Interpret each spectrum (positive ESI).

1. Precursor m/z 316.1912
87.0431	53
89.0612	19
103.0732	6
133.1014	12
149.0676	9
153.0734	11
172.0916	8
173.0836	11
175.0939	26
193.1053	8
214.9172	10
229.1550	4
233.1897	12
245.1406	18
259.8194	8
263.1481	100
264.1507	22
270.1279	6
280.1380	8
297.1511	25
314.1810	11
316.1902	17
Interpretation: Best ion formula, uncertain: C19H26NO3+. A better scan would help confirm this. (p = 0.83). Eluted at 119 s.
Peak formulas, by exact mass: 87.0431 C4H7O2+; 133.1014 C10H13+; 233.1897 C16H25O+; 316.1902 precursor

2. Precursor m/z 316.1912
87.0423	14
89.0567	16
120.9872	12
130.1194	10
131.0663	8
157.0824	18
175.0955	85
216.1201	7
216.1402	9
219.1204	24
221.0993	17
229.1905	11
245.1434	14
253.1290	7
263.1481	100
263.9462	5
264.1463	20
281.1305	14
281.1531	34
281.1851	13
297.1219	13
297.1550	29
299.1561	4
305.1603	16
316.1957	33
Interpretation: Best ion formula, uncertain: C19H26NO3+. A better scan would help confirm this. Much of the strong signal is not assigned to this ion. Eluted at 120 s.

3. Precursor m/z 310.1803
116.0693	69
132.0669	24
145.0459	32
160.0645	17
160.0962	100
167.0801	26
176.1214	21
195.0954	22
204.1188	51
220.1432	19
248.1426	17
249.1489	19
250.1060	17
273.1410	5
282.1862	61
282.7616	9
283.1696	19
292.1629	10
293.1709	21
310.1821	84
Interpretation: Precursor loses HCN to 283.1696, CO to 282.1862. Fragments with one fitting formula: 116.0693 C5H10NO2+. Candidate ion formulas, none certain: C12H28N3O4S+ (score 0.16, explains 76%). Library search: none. Eluted at 122 s.

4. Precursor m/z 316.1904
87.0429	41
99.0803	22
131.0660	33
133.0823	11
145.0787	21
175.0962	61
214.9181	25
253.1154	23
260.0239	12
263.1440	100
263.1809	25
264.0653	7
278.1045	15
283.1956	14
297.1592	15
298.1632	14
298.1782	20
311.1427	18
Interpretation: Best ion formula, uncertain: C19H26NO3+. Much of the strong signal is not assigned to this ion. Eluted at 125 s.

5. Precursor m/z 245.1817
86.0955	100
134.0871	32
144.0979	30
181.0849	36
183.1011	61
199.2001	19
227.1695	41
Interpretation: Precursor loses H2O to 227.1695. No confident formula. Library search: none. Eluted at 126 s.

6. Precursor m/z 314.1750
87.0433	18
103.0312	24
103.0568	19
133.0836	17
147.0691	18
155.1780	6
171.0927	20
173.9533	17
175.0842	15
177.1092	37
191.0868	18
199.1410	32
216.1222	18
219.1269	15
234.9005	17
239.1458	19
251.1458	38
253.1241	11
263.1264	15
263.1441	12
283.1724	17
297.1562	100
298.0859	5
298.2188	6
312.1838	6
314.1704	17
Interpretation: Best ion formula, uncertain: C19H24NO3+. A better scan would help confirm this. Much of the strong signal is not assigned to this ion. Eluted at 126 s.

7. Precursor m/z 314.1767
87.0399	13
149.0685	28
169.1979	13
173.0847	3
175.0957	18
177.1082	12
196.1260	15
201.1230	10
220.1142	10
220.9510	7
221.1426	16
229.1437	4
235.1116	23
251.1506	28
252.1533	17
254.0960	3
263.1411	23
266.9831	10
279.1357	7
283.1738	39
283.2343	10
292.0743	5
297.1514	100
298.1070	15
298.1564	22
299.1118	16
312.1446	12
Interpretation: Best ion formula, uncertain: C19H24NO3+. A better scan would help confirm this. Eluted at 128 s.

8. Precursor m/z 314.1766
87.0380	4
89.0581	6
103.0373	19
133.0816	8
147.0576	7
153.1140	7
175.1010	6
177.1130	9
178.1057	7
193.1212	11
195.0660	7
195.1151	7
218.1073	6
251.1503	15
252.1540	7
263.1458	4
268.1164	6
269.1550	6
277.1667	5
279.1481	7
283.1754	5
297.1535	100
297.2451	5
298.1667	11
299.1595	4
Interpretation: Best ion formula, uncertain: C19H24NO3+. Eluted at 132 s.

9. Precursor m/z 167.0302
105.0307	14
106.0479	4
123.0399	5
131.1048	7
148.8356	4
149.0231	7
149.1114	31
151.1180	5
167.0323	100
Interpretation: Precursor loses CO2 to 123.0399. No confident formula. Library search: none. Eluted at 132 s.

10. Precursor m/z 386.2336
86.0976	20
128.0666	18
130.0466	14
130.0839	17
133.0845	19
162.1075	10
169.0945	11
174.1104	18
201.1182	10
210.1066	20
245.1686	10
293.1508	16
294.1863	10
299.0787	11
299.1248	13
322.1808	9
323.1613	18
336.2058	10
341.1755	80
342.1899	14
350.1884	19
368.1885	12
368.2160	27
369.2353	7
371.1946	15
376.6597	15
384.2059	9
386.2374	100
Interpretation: Precursor loses C2H7N to 341.1755. Fragments with one fitting formula: 86.0976 C5H12N+. No confident formula. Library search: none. Eluted at 135 s.

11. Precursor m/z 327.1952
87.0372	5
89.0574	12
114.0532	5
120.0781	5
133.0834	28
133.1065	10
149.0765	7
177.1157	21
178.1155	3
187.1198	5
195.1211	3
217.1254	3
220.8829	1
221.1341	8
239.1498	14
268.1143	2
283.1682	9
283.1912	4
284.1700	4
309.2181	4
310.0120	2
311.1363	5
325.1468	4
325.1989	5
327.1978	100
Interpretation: Best ion formula, uncertain: C18H31O3S+. A better scan would help confirm this. Eluted at 135 s.

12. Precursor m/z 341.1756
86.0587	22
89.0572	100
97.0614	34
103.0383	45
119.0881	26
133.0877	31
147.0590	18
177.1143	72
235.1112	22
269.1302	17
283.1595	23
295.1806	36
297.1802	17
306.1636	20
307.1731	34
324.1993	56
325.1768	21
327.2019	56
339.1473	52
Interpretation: Best ion formula, uncertain: C21H25O4+. This ion alone may not settle the call. Much of the strong signal is not assigned to this ion. Eluted at 135 s.

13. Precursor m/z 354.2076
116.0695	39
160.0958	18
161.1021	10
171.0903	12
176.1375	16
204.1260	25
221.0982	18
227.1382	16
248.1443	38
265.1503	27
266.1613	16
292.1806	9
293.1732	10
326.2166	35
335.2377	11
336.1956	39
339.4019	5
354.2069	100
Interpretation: Precursor loses H2O to 336.1956. Fragments with one fitting formula: 116.0695 C5H10NO2+. No confident formula. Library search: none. Eluted at 136 s.

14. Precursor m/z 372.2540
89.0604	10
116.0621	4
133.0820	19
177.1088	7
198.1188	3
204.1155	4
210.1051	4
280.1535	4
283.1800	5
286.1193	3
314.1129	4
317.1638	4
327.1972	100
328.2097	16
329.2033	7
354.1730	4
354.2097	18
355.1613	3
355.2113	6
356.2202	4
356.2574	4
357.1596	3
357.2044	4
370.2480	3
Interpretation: Precursor loses C2H7N to 327.1972. Fragments with one fitting formula: 89.0604 C4H9O2+. No confident formula. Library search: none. Eluted at 137 s.

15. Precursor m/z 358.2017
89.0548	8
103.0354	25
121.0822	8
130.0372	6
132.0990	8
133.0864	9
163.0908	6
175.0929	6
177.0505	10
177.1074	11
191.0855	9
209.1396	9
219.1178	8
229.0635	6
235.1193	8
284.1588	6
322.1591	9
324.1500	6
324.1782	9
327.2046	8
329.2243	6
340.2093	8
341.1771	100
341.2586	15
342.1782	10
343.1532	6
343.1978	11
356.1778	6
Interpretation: Best ion formula, uncertain: C21H28NO4+. A better scan would help confirm this. (p = 0.78). Eluted at 138 s.
Peak formulas, by exact mass: 191.0855 C15H11+; 341.1771 C21H25O4+

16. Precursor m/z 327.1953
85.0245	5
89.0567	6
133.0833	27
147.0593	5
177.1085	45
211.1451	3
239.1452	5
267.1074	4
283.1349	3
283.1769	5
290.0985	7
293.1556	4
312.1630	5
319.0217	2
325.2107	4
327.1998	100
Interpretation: Best ion formula, uncertain: C18H31O3S+. A better scan would help confirm this. Eluted at 139 s.

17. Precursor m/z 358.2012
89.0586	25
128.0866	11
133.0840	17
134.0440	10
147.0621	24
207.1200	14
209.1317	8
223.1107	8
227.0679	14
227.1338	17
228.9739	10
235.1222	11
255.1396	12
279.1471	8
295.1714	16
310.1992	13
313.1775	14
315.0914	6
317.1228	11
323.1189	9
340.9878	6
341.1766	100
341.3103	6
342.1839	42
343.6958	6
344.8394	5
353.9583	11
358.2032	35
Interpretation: Best ion formula, uncertain: C21H28NO4+. (p = 0.55). Eluted at 139 s.
Peak formulas, by exact mass: 134.0440 C4H8NO4+; 209.1317 C16H17+; 223.1107 C16H15O+; 227.0679 C14H11O3+; 255.1396 C17H19O2+; 295.1714 C20H23O2+; 313.1775 C20H25O3+; 341.1766 C21H25O4+; 358.2032 precursor

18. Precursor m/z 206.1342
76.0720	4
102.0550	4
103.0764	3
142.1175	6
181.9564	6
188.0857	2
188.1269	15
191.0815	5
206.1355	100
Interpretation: Precursor loses CH2O2 + H2O to 142.1175. No confident formula. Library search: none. Eluted at 140 s.

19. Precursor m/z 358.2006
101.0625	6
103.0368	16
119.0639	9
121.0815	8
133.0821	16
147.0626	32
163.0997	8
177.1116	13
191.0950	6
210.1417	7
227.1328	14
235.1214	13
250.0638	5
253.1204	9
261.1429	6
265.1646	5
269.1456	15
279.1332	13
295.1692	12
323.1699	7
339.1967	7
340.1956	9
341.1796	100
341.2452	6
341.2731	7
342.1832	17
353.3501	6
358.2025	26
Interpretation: Best ion formula, uncertain: C21H28NO4+. Eluted at 140 s.

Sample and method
Source: Homo sapiens
Acquired on: maXis
Preparation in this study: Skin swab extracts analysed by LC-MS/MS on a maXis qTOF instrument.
Material: skin swab extract
Data set: skin swabs
